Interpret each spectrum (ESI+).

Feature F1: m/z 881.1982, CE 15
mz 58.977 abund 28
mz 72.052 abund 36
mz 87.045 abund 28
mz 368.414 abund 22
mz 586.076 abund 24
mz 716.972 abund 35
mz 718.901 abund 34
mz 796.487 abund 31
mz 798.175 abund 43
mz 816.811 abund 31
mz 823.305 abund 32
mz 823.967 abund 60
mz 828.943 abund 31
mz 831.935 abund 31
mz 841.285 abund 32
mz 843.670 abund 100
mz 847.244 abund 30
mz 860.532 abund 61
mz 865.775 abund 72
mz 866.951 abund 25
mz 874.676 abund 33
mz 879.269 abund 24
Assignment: Unknown. The spectrum may be mixed. RT = 10.0 min

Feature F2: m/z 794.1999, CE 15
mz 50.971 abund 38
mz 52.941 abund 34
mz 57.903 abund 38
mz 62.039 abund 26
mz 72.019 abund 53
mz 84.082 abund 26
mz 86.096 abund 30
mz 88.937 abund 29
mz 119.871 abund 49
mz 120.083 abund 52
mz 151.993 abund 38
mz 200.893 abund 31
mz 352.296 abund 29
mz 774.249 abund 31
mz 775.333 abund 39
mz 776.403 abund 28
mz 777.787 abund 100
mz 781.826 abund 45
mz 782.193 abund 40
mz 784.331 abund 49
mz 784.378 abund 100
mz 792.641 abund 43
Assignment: No annotation. The spectrum may be mixed. RT = 9.5 min

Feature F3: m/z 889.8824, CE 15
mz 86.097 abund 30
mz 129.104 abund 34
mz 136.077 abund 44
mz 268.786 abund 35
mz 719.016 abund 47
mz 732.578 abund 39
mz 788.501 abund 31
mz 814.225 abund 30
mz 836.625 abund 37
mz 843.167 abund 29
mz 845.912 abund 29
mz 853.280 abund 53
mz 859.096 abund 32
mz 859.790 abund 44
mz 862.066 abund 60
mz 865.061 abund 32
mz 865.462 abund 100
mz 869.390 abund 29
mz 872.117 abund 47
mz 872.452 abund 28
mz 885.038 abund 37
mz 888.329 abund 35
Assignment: No confident match or formula. The spectrum may be mixed. RT = 9.6 min

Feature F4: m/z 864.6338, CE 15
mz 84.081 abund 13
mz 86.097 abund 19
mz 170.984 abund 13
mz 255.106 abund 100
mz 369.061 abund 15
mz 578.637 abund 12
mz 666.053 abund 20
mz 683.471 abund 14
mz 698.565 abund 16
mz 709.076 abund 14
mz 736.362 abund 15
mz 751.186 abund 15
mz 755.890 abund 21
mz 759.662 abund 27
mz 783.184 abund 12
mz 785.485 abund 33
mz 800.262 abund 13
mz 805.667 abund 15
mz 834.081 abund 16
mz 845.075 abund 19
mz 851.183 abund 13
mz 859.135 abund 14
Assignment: Unknown. The spectrum may be mixed. RT = 9.9 min

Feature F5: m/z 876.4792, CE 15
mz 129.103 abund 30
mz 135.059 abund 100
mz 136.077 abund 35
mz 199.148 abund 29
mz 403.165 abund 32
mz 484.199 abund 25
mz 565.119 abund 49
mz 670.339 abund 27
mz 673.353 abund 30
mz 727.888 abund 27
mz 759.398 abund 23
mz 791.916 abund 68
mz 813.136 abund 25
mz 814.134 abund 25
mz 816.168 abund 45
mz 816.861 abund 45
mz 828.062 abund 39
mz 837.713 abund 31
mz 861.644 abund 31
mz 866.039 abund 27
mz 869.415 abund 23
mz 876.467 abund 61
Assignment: Unassigned. The spectrum may be mixed. RT = 10.0 min

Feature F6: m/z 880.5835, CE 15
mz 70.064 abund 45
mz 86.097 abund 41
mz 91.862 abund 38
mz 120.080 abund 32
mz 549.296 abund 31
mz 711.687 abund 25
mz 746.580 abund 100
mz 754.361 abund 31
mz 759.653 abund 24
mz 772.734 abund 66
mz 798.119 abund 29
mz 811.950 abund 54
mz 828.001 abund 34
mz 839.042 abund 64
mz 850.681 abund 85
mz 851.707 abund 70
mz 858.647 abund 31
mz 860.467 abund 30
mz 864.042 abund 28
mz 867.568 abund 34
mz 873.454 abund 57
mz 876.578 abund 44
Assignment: Unknown. The spectrum may be mixed. RT = 9.6 min

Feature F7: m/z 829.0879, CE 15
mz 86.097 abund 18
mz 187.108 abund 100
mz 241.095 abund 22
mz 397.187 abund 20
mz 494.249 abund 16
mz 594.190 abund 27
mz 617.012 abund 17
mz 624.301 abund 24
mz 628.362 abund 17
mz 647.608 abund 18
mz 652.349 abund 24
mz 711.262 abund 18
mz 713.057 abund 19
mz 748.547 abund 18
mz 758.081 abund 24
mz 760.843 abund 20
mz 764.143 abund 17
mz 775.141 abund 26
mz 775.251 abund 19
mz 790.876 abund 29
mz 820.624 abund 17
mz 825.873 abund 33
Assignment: No confident match or formula. The spectrum may be mixed. RT = 9.9 min

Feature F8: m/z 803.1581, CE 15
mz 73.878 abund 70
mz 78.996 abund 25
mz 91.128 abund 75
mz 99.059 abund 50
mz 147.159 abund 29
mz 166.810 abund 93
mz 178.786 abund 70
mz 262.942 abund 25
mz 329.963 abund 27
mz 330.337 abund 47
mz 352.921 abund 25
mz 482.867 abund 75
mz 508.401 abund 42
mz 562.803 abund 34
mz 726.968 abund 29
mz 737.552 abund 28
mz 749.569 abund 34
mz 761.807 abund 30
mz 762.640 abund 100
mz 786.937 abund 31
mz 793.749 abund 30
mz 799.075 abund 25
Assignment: Not annotated. The spectrum may be mixed. RT = 10.3 min

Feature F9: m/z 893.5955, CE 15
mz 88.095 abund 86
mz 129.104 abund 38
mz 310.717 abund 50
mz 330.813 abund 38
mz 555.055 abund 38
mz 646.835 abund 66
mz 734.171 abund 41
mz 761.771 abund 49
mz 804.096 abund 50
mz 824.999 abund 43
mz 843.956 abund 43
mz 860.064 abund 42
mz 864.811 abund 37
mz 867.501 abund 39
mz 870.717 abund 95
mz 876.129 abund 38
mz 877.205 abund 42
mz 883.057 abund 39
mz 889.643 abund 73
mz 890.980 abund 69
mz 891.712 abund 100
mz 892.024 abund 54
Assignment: Unknown. The spectrum may be mixed. RT = 10.1 min

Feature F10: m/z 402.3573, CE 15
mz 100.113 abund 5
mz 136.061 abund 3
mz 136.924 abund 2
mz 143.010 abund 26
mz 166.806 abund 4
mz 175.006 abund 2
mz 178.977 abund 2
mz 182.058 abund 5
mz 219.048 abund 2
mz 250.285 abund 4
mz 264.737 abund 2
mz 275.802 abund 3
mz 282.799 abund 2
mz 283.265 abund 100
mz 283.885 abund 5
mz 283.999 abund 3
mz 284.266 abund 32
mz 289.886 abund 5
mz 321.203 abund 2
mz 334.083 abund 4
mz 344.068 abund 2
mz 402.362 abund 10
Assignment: Formula candidates: C23H48NO4+, score 0.52. RT = 10.6 min

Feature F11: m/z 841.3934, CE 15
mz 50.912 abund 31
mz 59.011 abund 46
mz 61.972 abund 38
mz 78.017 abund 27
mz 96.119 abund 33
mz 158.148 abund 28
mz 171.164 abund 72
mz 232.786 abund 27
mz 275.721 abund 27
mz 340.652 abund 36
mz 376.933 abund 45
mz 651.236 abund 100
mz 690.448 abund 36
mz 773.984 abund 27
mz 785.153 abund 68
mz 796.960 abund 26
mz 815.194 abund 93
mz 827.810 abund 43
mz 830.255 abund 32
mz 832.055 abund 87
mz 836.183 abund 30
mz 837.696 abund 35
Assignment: No confident match or formula. The spectrum may be mixed. RT = 10.0 min

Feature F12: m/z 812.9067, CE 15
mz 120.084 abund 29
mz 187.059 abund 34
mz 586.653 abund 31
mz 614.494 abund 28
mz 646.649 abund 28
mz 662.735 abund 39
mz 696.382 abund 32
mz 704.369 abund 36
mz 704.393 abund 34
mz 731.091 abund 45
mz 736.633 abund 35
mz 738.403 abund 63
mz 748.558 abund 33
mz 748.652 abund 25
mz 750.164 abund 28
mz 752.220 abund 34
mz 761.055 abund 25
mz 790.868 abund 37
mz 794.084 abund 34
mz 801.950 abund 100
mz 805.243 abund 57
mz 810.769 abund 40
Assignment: Not annotated. The spectrum may be mixed. RT = 9.7 min

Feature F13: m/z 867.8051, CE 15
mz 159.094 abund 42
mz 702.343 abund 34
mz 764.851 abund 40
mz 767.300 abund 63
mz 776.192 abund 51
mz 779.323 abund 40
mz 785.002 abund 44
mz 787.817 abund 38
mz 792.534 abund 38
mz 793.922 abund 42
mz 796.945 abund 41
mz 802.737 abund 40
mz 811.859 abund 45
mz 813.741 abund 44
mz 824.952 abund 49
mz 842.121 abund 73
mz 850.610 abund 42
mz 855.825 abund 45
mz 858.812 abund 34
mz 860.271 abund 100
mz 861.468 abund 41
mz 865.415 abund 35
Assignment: No confident match or formula. The spectrum may be mixed. RT = 9.9 min

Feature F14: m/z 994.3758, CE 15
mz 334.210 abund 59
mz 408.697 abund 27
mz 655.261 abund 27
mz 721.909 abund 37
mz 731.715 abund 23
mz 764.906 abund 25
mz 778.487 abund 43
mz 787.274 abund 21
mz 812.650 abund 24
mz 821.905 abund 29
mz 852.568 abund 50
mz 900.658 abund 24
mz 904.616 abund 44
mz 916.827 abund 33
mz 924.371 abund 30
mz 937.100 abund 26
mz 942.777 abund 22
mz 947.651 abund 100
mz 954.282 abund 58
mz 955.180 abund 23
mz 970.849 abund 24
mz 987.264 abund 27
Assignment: Unassigned. The spectrum may be mixed. RT = 10.1 min

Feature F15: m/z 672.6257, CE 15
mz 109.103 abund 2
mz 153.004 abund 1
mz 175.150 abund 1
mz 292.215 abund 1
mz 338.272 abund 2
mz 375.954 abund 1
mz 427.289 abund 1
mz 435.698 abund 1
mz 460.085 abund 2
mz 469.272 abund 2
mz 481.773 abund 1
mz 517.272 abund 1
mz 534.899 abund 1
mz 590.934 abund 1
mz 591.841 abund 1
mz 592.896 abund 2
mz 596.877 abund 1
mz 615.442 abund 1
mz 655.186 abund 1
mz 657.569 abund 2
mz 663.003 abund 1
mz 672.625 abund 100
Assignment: Ion formula C42H83NNaO3+; adduct and structure open. This ion alone may not settle the call. RT = 13.2 min

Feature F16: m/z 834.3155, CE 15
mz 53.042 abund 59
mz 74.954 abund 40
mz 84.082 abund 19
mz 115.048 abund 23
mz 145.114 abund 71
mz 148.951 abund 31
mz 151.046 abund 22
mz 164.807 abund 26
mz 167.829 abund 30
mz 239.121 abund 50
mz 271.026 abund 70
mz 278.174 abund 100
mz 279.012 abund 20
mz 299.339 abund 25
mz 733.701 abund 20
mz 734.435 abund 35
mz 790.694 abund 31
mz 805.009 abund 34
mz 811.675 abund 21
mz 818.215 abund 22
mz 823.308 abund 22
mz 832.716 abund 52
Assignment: Unassigned. The spectrum may be mixed. RT = 10.0 min

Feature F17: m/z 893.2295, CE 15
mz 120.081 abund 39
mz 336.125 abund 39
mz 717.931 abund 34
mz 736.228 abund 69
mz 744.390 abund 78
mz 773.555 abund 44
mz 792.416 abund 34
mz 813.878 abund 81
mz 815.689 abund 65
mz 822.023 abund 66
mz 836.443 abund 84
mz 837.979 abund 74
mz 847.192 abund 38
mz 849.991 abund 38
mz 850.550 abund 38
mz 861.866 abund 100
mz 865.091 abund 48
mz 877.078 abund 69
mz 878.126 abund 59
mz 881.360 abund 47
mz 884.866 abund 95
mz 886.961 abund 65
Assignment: Neutral losses: C2H6O to 847.192. The spectrum may be mixed. RT = 10.0 min

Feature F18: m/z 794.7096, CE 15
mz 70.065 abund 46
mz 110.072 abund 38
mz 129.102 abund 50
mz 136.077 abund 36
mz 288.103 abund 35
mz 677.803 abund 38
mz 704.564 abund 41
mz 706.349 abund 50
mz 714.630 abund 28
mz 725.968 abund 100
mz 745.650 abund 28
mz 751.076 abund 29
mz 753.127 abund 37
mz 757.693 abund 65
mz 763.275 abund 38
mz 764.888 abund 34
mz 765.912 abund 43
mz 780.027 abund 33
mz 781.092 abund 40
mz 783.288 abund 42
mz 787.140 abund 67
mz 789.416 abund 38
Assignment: Not annotated. The spectrum may be mixed. RT = 9.7 min

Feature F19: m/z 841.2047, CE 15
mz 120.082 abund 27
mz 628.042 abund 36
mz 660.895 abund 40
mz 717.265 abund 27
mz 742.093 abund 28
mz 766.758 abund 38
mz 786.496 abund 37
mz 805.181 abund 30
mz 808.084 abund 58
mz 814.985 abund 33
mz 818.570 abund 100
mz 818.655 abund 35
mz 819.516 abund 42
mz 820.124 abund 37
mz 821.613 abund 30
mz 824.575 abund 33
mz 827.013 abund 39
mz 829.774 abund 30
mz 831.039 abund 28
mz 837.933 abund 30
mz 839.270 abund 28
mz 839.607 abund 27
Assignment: Neutral losses: 2 H2O to 805.181. The spectrum may be mixed. RT = 9.8 min

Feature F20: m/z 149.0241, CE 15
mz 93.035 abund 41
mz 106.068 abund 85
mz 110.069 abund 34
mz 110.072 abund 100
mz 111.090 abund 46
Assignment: Ion formula probably C8H5O3+. A better scan would help confirm this. Much of the strong signal is not assigned to this ion. RT = 12.2 min

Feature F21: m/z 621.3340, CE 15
mz 130.088 abund 4 "C6H12NO2+"
mz 132.047 abund 8 "C5H10NOS+"
mz 134.050 abund 13
mz 142.086 abund 12 "C7H12NO2+"
mz 171.923 abund 8
mz 184.098 abund 5
mz 214.836 abund 5
mz 260.845 abund 11
mz 261.020 abund 18
mz 261.128 abund 31
mz 297.685 abund 7
mz 340.268 abund 5 "C20H38NOS+"
mz 387.469 abund 7
mz 411.848 abund 7
mz 447.213 abund 22
mz 523.356 abund 100 "C29H51N2O4S+ (loss of H3PO4)"
mz 524.360 abund 17
mz 524.510 abund 4
mz 525.362 abund 12
mz 597.775 abund 4
mz 614.655 abund 5
mz 621.328 abund 20 "C29H54N2O8PS+ precursor"
Assignment: [M+H]+ of C29H53N2O8PS; a weak lead is CCCCCC=CCC=CCCCCCCCC(=O)SCCNC(=O)CCNC(=O)C(O)C(C)(C)COP(=O)(O)O or something close to it. A better scan would help confirm this. RT = 11.3 min.
Possible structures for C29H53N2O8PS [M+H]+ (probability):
CCCCCC=CCC=CCCCCCCCC(=O)SCCNC(=O)CCNC(=O)C(O)C(C)(C)COP(=O)(O)O 67%
none of these 33%

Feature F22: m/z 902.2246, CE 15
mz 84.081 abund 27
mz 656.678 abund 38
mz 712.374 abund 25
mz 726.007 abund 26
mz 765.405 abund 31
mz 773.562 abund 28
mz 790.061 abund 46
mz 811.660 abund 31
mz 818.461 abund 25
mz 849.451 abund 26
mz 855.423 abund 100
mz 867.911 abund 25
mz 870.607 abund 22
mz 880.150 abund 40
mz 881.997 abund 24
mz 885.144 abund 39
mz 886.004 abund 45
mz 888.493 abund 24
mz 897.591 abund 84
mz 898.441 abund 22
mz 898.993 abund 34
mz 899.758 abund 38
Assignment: No annotation. The spectrum may be mixed. RT = 9.7 min

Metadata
Acquired on: Waters SYNAPT G2-S
